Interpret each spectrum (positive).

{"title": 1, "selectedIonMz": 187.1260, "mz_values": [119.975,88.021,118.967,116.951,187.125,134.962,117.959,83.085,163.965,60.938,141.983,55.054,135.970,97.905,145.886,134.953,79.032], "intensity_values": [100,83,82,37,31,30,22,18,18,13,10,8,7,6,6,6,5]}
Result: Ion formula probably C9H19N2S+. Much of the strong signal is not assigned to this ion. Eluted at 8.3 min.

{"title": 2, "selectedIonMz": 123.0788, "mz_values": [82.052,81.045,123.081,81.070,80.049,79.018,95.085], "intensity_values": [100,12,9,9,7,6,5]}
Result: Ion formula probably C8H11O+. Much of the strong signal is not assigned to this ion. Eluted at 8.3 min.

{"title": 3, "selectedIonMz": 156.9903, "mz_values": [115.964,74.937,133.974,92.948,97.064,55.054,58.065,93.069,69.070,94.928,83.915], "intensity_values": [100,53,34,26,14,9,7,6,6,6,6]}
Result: Likely inorganic or metal-containing ion. Eluted at 8.3 min.

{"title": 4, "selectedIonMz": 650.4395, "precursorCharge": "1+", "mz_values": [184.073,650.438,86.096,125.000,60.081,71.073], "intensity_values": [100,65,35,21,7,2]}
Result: Likely the lipid PC 25:1;O (C33H65NO9P, [M]+). Eluted at 8.3 min.
Peaks: 650.438 precursor | 184.073 C5H15NO4P+ | 125.000 C2H6O4P+ | 86.096 C5H12N+ | 60.081 C3H10N+

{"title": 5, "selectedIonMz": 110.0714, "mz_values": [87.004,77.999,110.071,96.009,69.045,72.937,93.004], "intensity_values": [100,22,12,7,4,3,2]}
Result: Composition C5H8N3+; not identified further. A better scan would help confirm this. Much of the strong signal is not assigned to this ion. Eluted at 8.5 min.

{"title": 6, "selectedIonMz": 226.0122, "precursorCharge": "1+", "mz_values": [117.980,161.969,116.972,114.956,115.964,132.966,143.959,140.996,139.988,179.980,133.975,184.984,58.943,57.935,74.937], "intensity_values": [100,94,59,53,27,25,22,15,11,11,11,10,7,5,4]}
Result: Likely inorganic or metal-containing ion. Eluted at 8.5 min.

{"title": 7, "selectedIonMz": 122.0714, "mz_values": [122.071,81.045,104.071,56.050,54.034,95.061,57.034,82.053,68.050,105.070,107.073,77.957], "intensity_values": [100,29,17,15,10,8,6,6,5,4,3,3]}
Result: Neutral losses: HCN to 95.061. Fragments with one fitting formula: 105.070 C8H9+, 95.061 C5H7N2+, 81.045 C4H5N2+, 68.050 C4H6N+, 57.034 C3H5O+, 54.034 C3H4N+. Eluted at 8.6 min.

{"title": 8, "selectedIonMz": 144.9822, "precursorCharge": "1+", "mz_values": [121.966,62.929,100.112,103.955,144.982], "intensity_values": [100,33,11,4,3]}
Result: Likely inorganic or metal-containing ion. Eluted at 8.6 min.

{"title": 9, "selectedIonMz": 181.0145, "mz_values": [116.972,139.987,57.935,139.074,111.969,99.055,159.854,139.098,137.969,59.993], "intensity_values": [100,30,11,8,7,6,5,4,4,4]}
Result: Likely inorganic or metal-containing ion. Eluted at 8.6 min.

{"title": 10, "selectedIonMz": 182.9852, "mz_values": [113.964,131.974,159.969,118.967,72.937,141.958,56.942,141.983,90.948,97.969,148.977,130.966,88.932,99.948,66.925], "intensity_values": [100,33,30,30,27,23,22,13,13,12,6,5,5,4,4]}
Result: Likely inorganic or metal-containing ion. Eluted at 8.6 min.

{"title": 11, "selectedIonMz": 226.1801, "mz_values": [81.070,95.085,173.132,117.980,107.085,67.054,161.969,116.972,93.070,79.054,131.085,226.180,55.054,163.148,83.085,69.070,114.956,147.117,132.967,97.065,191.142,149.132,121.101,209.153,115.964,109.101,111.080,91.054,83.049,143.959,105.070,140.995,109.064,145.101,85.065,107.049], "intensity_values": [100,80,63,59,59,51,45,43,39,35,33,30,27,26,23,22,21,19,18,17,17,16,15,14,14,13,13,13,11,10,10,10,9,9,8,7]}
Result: Composition C13H24NO2+; not identified further. A better scan would help confirm this. Eluted at 8.7 min.
Peaks: 226.180 precursor | 209.153 C13H21O2+ (NH3 lost) | 191.142 C13H19O+ (H2O + NH3 lost) | 173.132 C13H17+ (2 H2O + NH3 lost) | 163.148 C12H19+ (CH5NO2 lost) | 149.132 C11H17+ (C2H7NO2 lost) | 147.117 C11H15+ (C2H9NO2 lost) | 145.101 C11H13+ (C2H11NO2 lost) | 131.085 C10H11+ (C3H13NO2 lost) | 121.101 C9H13+ | 111.080 C7H11O+ | 109.101 C8H13+ | 109.064 C7H9O+ | 107.085 C8H11+ | 107.049 C7H7O+ | 105.070 C8H9+ | 97.065 C6H9O+ | 95.085 C7H11+ | 93.070 C7H9+ | 91.054 C7H7+ | 85.065 C5H9O+ | 83.085 C6H11+ | 83.049 C5H7O+ | 81.070 C6H9+ | 79.054 C6H7+ | 69.070 C5H9+ | 67.054 C5H7+ | 55.054 C4H7+

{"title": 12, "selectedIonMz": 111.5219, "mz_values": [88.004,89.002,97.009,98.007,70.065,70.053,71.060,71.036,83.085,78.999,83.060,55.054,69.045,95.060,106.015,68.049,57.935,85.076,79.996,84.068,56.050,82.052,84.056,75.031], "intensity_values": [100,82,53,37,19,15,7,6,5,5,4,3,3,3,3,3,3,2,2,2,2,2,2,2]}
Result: No annotation. Eluted at 8.8 min.

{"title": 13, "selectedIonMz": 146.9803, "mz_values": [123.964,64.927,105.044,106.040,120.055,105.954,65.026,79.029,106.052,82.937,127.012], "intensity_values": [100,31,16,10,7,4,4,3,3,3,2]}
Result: Likely magnesium adduct ion: MgC2H4N2O2Cl+. Eluted at 8.8 min.

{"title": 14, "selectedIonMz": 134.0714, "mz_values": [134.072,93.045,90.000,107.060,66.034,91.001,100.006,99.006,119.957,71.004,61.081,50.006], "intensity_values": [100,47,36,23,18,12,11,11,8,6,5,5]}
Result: Composition C7H8N3+; not identified further. Eluted at 8.9 min.

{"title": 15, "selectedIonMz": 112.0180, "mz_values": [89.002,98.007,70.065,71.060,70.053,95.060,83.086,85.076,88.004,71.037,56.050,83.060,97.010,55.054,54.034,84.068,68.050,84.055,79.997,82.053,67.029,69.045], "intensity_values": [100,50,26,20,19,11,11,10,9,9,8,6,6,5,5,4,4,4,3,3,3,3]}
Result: Unknown. Eluted at 8.9 min.

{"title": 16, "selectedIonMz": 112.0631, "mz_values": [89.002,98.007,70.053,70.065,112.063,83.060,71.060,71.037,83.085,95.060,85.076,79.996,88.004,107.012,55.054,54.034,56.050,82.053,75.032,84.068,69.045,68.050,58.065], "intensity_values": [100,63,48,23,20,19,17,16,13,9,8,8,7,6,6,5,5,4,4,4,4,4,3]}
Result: Neutral losses: C2H2O to 70.053. Fragments with one fitting formula: 95.060 C5H7N2+, 83.060 C4H7N2+, 71.060 C3H7N2+, 70.065 C4H8N+, 55.054 C4H7+. Often a marker: 70.065 (proline immonium); isomers are possible. Eluted at 8.9 min.

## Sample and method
MS platform: Q Exactive
Run type: blank
Title: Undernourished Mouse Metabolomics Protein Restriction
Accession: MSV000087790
